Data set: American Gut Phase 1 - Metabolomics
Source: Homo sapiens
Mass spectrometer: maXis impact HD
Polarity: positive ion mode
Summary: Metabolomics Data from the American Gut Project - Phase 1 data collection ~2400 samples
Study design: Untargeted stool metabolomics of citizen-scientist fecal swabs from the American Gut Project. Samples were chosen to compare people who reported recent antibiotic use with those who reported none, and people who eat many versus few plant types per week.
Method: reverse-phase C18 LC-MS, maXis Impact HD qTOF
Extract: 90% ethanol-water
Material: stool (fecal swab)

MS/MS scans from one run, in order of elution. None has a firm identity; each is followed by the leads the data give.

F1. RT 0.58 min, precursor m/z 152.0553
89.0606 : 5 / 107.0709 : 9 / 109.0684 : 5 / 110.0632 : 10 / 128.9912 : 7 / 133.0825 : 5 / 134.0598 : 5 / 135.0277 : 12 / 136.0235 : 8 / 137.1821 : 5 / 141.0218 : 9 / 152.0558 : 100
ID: Ion formula C4H10NO5+; adduct and structure open.

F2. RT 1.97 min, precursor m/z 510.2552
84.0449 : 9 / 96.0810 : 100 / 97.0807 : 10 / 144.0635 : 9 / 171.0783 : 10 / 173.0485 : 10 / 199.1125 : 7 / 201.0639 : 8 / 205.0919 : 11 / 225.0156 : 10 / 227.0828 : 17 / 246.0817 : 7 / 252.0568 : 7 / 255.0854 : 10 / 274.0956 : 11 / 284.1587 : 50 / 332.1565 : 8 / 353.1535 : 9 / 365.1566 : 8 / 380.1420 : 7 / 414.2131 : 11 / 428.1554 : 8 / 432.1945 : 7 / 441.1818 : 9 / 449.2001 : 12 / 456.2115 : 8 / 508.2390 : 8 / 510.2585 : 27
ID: By mass alone: 96.0810 C6H10N+, 84.0449 C4H6NO+. No confident formula. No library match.

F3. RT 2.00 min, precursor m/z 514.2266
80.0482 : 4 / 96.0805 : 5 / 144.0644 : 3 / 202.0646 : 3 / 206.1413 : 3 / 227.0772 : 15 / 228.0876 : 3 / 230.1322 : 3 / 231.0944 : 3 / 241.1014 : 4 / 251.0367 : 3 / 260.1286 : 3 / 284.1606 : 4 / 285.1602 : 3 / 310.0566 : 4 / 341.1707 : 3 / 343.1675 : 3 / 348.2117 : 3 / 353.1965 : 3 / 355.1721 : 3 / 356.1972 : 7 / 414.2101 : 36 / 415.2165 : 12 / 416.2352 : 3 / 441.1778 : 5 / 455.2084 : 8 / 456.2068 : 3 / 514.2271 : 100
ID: By mass alone: 144.0644 C6H10NO3+, 96.0805 C6H10N+. No confident formula. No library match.

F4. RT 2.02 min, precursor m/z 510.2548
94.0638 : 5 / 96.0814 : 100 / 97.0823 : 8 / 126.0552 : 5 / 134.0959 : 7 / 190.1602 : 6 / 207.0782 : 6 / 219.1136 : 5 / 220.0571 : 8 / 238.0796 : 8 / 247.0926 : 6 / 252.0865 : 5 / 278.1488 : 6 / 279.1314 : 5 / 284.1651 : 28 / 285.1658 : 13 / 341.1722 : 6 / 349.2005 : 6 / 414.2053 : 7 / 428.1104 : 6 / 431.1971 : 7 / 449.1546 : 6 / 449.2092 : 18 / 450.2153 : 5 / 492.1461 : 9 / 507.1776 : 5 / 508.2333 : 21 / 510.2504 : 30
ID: By mass alone: 134.0959 C9H12N+, 96.0814 C6H10N+. No confident formula. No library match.

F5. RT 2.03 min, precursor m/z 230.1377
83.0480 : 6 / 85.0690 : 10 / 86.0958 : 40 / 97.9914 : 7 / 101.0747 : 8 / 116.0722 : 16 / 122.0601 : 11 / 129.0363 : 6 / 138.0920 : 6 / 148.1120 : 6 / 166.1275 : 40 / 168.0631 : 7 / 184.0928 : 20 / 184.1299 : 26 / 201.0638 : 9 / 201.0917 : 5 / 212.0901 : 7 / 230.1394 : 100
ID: Ion formula C11H20NO4+; adduct and structure open. This scan alone may not settle the call.

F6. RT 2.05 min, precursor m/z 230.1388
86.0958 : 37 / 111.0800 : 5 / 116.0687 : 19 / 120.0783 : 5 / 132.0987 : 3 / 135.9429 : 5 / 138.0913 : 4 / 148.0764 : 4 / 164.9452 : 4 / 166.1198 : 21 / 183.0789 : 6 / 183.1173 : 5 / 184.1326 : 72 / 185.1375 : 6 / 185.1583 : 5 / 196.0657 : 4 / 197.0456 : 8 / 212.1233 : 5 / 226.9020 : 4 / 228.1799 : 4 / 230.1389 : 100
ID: C11H20NO4+; most likely C11H19NO4 as [M+H]+. No structure assigned. Likely class: Carboxylic acids and derivatives. This scan alone may not settle the call.
Peak formulas, by exact mass: m/z 86.0958 C5H12N+ (C6H8O4 lost); m/z 111.0800 C7H11O+ (C4H9NO3 lost); m/z 138.0913 C8H12NO+ (C3H8O3 lost); m/z 148.0764 C9H10NO+ (C2H10O3 lost); m/z 184.1326 C10H18NO2+ (CH2O2 lost); m/z 230.1389 C11H20NO4+ precursor
Candidates for C11H19NO4 [M+H]+, with the chance of each: 0.44 1-(5-carboxypentyl)pyrrolidine-2-carboxylic acid, O=C(O)CCCCCN1CCCC1C(=O)O; 0.04 CC(C)CC(C(=O)O)N1CCCC1C(=O)O; 0.52 not listed

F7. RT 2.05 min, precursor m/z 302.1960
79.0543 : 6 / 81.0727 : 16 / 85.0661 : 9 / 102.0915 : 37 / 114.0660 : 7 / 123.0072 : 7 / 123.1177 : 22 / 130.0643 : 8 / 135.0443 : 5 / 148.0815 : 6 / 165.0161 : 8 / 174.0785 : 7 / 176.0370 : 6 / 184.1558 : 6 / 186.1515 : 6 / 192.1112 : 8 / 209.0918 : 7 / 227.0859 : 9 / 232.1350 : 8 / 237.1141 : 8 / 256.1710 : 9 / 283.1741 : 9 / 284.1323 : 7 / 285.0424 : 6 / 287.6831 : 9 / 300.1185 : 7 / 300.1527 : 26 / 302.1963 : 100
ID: Tentative composition C15H28NO5+.

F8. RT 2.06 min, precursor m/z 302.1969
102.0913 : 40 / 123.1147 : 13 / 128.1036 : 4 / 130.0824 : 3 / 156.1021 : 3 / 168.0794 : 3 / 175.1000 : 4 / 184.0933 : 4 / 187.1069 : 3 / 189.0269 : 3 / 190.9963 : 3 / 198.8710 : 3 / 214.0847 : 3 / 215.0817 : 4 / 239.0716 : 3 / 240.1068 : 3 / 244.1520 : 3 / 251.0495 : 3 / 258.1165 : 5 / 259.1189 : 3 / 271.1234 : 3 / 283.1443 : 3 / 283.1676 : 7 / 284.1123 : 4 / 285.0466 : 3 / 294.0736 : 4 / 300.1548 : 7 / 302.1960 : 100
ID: Tentative composition C15H28NO5+. This scan alone may not settle the call.
Peak formulas, by exact mass: m/z 102.0913 C5H12NO+; m/z 156.1021 C8H14NO2+ (C7H14O3 lost); m/z 302.1960 C15H28NO5+ precursor
Candidates for C15H27NO5 [M+H]+, with the chance of each: 0.40 CC1(C)CC(OC(=O)CCC(=O)O)CC(C)(C)N1CCO; 0.03 CC1(C)CC(O)CC(C)(C)N1CCOC(=O)CCC(=O)O; 0.57 not listed
